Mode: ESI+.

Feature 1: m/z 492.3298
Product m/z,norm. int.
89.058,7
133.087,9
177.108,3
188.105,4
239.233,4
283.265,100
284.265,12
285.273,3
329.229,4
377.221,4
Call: Best ion formula, uncertain: C28H46NO6+. This scan alone may not settle the call. It comes off at 438 s.

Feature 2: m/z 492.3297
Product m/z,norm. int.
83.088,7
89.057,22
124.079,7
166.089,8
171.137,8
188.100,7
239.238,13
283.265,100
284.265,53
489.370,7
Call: Best ion formula, uncertain: C28H46NO6+. This scan alone may not settle the call. It comes off at 437 s.

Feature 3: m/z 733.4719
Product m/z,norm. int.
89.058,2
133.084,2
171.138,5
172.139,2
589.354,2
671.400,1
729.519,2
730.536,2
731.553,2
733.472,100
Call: Ion formula C36H70NaO13+; adduct and structure open. This scan alone may not settle the call. It comes off at 420 s.

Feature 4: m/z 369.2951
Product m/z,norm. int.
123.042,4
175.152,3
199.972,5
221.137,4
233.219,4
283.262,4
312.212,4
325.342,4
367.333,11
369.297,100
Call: Best ion formula, uncertain: C20H42NaO4+. This ion alone may not settle the call. It comes off at 433 s.

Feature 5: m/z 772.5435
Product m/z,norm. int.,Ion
89.058,3,
117.089,3,
133.087,2,
171.137,100,C10H19O2+
172.143,9,
194.132,3,
255.230,2,
322.725,2,
633.363,3,
772.548,30,precursor
Call: Tentatively CCCCCCCC(=O)OCCOCCOCCOCCOCCOCCOCCOCCOCCOCCOCCOC(=O)CCCCCCC (C38H74O14, [M+NH4]+). This scan alone may not settle the call. It comes off at 418 s.
Ranked candidates for C38H74O14 [M+NH4]+: CCCCCCCC(=O)OCCOCCOCCOCCOCCOCCOCCOCCOCCOCCOCCOC(=O)CCCCCCC, p=0.67; CCCCCCCC(=O)OCCOCCOCCOCCOCCOCCOCCOCCOCCOCCOCCOC(=O)C(CC)CCCC, p=0.06; CCCCC(CC)C(=O)OCCOCCOCCOCCOCCOCCOCCOCCOCCOCCOCCOC(=O)C(CC)CCCC, p=0.03; not listed, p=0.24

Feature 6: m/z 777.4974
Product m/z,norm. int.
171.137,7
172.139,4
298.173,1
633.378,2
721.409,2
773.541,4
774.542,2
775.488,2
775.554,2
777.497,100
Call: Best ion formula, uncertain: C38H74NaO14+. It comes off at 419 s.

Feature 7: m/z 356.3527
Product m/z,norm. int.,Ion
84.092,6,
97.100,10,C7H13+
139.104,7,
168.148,6,
303.298,6,
314.293,9,
321.313,11,C22H41O+ (H2O + NH3 lost)
331.303,19,
338.342,100,C22H44NO+ (H2O lost)
339.340,11,
Call: Ion C22H46NO2+, likely [M+H]+ of C22H45NO2; structure open. It comes off at 423 s.

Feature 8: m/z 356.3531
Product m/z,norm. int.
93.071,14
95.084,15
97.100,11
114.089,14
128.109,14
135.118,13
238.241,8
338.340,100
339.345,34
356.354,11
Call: Ion formula C22H46NO2+; adduct and structure open. This scan alone may not settle the call. It comes off at 424 s.

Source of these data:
Species: Homo sapiens
Mass spectrometer: maXis
Study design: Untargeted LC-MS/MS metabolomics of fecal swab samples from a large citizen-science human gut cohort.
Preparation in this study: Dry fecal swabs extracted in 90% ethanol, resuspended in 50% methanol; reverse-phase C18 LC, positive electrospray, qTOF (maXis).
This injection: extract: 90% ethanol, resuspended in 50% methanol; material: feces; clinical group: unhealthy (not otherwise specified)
Dataset: AmericanGut3K dataset
Repository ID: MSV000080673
